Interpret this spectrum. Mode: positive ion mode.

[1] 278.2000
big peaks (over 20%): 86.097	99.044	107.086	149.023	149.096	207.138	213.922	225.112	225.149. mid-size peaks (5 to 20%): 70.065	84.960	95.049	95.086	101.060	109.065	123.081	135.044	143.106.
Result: By mass alone: 86.097 C5H12N+, 70.065 C4H8N+. RT 83 s.

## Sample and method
Source: Homo sapiens
Acquired on: Q Exactive
Material: oral cavity
Method: C18 positive ESI, Q Exactive
Clinical group: healthy
Extract: ethanol-water (9:1)
Data set: Amerindians UrbanizationGradient
Keywords: feces, urine, skin, urban
